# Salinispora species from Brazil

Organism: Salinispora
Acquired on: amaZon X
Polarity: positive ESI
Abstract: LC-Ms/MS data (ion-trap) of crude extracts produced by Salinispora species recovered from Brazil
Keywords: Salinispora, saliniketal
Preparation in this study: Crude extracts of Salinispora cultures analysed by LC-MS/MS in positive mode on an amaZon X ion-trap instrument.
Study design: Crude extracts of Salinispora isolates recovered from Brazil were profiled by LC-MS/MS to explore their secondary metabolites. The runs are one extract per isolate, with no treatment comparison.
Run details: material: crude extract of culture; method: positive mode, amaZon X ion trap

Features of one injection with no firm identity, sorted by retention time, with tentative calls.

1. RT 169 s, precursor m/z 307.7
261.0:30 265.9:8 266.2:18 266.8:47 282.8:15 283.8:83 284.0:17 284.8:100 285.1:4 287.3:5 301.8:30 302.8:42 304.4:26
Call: Likely inorganic or metal-containing ion.

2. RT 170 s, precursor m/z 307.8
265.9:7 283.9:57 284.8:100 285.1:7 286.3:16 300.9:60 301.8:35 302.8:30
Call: Likely inorganic or metal-containing ion.

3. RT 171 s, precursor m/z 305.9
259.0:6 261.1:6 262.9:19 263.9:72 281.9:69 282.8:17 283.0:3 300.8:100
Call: Likely inorganic or metal-containing ion.

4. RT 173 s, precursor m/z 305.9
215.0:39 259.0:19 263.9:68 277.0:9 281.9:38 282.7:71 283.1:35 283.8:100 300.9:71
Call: Likely inorganic or metal-containing ion.

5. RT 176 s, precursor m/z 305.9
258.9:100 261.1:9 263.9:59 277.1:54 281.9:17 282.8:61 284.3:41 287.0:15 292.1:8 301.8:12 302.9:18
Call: Likely inorganic or metal-containing ion.

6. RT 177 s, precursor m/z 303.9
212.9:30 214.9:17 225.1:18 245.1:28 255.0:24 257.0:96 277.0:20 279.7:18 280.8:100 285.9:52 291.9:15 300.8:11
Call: Likely inorganic or metal-containing ion.

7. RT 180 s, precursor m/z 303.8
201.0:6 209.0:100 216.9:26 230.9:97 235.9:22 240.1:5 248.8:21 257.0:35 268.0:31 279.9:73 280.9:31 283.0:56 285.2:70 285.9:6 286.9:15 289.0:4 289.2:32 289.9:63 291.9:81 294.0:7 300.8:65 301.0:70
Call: Likely inorganic or metal-containing ion.

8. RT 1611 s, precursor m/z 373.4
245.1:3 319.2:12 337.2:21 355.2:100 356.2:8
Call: Tentative composition C27H49+.

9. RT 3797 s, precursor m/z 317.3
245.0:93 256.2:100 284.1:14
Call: Tentative composition C19H41O3+.
